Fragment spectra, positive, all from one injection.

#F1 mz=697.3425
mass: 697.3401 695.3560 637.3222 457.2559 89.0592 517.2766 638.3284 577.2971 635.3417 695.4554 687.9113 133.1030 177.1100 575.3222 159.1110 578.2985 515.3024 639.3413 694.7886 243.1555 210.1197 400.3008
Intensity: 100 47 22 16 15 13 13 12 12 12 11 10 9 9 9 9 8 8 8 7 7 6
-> Tentative composition C33H54NaO14+. This scan alone may not settle the call. Observed at 6.1 min.

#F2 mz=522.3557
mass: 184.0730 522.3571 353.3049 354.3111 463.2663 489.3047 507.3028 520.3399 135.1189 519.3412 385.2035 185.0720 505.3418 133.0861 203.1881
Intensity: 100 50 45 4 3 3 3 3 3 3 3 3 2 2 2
assignment: [C5H15NO4P+] [C26H53NO7P+ precursor] [C22H41O3+] - - - - - - - - - - - -
-> Tentative composition C26H53NO7P+. Class: Glycerophospholipids. Estimated probability 0.84. Observed at 6.0 min.

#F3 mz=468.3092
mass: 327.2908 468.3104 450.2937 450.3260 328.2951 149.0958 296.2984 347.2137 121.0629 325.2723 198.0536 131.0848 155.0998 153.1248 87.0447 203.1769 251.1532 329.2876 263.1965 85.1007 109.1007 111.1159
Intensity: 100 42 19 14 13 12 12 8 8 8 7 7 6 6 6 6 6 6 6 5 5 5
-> The ion is C22H47NO7P+. Observed at 6.0 min.

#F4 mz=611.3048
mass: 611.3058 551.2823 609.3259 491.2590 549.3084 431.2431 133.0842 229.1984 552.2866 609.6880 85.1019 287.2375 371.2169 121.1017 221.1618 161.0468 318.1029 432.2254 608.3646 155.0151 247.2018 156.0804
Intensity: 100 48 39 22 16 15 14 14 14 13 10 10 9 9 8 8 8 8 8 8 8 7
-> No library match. No formula scored well. Precursor loses C2H4O2 to 551.2823. Small ions: 156.0804 C11H10N+. Observed at 6.0 min.

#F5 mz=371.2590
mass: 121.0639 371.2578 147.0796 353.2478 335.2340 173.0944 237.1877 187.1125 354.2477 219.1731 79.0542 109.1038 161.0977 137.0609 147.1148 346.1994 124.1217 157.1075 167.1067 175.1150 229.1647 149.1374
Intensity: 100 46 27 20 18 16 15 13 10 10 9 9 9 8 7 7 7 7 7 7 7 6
assignment: [C8H9O+] [C24H35O3+ precursor] [C10H11O+] - - - - - - [C15H23O+] [C6H7+] - - - - - - - [C10H15O2+] - - -
-> The ion is C24H35O3+. This scan alone may not settle the call. Estimated probability 0.95. Observed at 5.7 min.

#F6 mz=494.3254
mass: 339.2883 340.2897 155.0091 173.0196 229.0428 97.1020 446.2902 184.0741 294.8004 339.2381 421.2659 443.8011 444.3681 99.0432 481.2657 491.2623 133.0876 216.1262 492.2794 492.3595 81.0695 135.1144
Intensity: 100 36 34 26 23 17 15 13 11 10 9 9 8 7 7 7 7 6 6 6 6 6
assignment: [C21H39O3+] - [C3H8O5P+] [C3H10O6P+] - - - [C12H10NO+] - - - - - [C5H7O2+] - - - - - - [C6H9+] -
-> Tentative composition C24H49NO7P+. This scan alone may not settle the call. Estimated probability 0.72. Observed at 6.0 min.

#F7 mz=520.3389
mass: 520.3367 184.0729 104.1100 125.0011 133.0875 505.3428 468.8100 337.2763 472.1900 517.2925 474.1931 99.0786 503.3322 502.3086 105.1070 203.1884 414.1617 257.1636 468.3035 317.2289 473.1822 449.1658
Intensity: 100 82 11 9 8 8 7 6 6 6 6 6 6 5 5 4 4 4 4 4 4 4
assignment: [C26H51NO7P+ precursor] [C5H15NO4P+] - - - - - - - - - - - - - - - - - - - -
-> Tentatively the lipid LPC 18:2 (C26H50NO7P, [M+H]+). Estimated probability 0.65. Observed at 5.7 min.

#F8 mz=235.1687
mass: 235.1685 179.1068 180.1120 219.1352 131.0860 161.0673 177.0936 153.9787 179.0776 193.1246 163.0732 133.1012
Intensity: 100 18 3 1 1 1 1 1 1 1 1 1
assignment: [C15H23O2+ precursor] [C11H15O2+] - - - - - - - - - -
-> Tentatively 3,5-Ditert-butyl-4-hydroxybenzaldehyde, CC(C)(C)c1cc(C=O)cc(C(C)(C)C)c1O (C15H22O2, [M+H]+). This scan alone may not settle the call. Estimated probability 0.68. Observed at 5.9 min.
Structure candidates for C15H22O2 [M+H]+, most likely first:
  3,5-Ditert-butyl-4-hydroxybenzaldehyde, CC(C)(C)c1cc(C=O)cc(C(C)(C)C)c1O, p=0.68
  3,5-Di-tert-butylsalicylaldehyde, CC(C)(C)c1cc(C=O)c(O)c(C(C)(C)C)c1, p=0.17
  something else, p=0.15

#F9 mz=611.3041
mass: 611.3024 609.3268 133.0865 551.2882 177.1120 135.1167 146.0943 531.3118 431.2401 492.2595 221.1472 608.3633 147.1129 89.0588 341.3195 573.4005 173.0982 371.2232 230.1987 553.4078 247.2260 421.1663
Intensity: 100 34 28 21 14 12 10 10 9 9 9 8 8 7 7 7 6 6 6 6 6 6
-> Tentative composition C29H48NaO12+. This scan alone may not settle the call. Observed at 6.0 min.

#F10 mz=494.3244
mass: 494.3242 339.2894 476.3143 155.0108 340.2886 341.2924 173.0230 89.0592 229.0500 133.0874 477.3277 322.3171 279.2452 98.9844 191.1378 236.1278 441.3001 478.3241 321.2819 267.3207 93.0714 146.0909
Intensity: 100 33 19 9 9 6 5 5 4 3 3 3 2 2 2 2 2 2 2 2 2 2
assignment: [C24H49NO7P+ precursor] [C21H39O3+] - - - - - - - - - - - [H4O4P+] - [C13H18NO3+] - - - - - -
-> Tentatively the lipid LPA 21:2 (C24H45O7P, [M+NH4]+). This scan alone may not settle the call. Estimated probability 0.69. Observed at 6.1 min.

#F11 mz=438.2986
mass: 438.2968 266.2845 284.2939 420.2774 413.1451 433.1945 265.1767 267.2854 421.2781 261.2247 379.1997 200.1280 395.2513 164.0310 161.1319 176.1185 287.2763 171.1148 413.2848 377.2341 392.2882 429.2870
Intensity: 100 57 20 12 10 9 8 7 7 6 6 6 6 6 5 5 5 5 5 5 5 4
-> Tentative composition C21H45NO6P+. Observed at 6.0 min.

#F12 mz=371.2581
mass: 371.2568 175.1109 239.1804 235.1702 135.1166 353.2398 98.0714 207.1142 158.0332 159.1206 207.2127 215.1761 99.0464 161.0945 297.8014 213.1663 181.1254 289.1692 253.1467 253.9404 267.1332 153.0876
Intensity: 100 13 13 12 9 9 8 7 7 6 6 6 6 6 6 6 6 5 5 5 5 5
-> Tentative composition C24H35O3+. Observed at 5.9 min.

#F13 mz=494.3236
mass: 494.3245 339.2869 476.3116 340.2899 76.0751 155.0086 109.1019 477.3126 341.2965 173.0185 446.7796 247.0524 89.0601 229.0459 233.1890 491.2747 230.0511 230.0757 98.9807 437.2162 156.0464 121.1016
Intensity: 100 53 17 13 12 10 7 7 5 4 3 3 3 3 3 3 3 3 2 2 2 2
assignment: [C24H49NO7P+ precursor] [C21H39O3+] [C24H47NO6P+] - - - - - - - - - - [C6H14O7P+] [C16H25O+] - - - - - - [C9H13+]
-> Tentative composition C24H49NO7P+. Estimated probability 0.75. Observed at 6.1 min.

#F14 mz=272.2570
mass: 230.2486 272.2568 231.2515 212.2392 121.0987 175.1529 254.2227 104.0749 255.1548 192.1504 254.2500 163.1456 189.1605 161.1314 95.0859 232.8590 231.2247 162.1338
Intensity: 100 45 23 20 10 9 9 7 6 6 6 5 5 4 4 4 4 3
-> The ion is C16H34NO2+. This scan alone may not settle the call. Observed at 6.0 min.

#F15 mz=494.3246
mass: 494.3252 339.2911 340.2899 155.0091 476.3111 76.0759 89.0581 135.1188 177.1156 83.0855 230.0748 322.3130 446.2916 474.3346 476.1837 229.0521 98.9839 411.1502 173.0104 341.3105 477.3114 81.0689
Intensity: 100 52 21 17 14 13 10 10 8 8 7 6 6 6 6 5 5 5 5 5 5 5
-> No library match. No formula scored well. Precursor loses H2O to 476.3111. Small ions: 83.0855 C6H11+, 81.0689 C6H9+, 76.0759 C3H10NO+. Observed at 6.0 min.

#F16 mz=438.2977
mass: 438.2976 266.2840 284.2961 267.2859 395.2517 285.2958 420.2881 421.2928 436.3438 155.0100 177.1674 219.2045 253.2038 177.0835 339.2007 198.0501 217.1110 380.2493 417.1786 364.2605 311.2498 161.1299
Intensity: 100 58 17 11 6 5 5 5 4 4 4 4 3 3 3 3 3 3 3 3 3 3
assignment: [C21H45NO6P+ precursor] [C18H36N+] - - - - - - - [C3H8O5P+] - - - - - - - - - [C18H39NO4P+] - -
-> Tentatively the lipid LPE O-16:1 (C21H44NO6P, [M+H]+). Estimated probability 0.58. Observed at 6.0 min.

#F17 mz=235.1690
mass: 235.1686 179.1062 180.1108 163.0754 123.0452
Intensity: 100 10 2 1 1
assignment: [C15H23O2+ precursor] [C11H15O2+] - [C10H11O2+] -
-> [M+H]+ of C15H22O2; probably 3,5-Ditert-butyl-4-hydroxybenzaldehyde, CC(C)(C)c1cc(C=O)cc(C(C)(C)C)c1O or a near isomer. Estimated probability 0.77. Observed at 5.9 min.
Structure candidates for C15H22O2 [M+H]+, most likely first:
  3,5-Ditert-butyl-4-hydroxybenzaldehyde, CC(C)(C)c1cc(C=O)cc(C(C)(C)C)c1O, p=0.46
  3,5-Di-tert-butylsalicylaldehyde, CC(C)(C)c1cc(C=O)c(O)c(C(C)(C)C)c1, p=0.05
  something else, p=0.49

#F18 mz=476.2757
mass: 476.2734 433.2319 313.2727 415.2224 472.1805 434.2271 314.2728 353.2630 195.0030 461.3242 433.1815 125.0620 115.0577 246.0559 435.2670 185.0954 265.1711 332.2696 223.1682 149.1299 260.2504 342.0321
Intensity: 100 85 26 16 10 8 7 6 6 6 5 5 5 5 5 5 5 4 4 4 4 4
assignment: [C21H44NNaO7P+ precursor] [C19H39NaO7P+] [C19H37O3+] - - [C18H38NNaO7P+] - - [C3H9NaO6P+] - - - - - - [C13H13O+] - - [C14H23O2+] - - -
-> Likely the lipid LPE 16:0 (C21H44NO7P, [M+Na]+). Estimated probability 0.74. Observed at 5.8 min.

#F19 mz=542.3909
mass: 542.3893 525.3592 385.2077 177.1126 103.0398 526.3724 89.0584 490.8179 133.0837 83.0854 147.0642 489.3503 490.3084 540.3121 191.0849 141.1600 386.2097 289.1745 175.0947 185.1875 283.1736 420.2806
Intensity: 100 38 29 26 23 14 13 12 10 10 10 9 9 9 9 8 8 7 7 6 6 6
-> Tentative composition C26H56NO10+. This scan alone may not settle the call. Observed at 5.9 min.

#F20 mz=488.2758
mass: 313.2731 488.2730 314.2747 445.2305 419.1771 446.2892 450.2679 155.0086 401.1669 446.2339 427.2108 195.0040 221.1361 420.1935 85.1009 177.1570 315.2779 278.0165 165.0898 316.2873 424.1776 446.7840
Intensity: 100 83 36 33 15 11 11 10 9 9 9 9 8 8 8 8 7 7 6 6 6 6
assignment: [C19H37O3+] [C22H44NNaO7P+ precursor] - [C20H39NaO7P+] - - - - [C17H31NaO7P+] - - - - - [C6H13+] - - - [C10H13O2+] - - -
-> Tentatively the lipid LPE 17:1 (C22H44NO7P, [M+Na]+). This ion alone may not settle the call. Estimated probability 0.54. Observed at 5.8 min.

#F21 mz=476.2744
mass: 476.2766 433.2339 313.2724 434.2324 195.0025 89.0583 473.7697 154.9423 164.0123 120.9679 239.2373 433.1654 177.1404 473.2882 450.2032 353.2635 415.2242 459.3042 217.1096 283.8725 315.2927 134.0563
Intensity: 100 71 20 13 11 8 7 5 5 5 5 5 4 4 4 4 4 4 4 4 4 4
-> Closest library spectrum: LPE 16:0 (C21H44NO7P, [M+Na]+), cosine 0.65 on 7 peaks; too weak to name it. No formula scored well. Observed at 5.9 min.

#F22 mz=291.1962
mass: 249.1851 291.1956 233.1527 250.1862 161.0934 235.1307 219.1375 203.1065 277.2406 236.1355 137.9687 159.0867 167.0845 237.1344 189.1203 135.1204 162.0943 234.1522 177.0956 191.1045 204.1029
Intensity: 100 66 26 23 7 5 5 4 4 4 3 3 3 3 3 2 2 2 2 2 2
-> The ion is C18H27O3+. This scan alone may not settle the call. Observed at 5.7 min.

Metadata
Organism: Homo sapiens
Mass spectrometer: maXis impact HD
Study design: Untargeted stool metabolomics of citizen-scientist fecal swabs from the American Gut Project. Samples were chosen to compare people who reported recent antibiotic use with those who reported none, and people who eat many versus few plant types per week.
Material: stool (fecal swab)
Extract: 90% ethanol-water
Method: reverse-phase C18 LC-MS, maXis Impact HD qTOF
Study: American Gut Phase 1 - Metabolomics
Keywords: human, stool, fecal, metabolome
Repository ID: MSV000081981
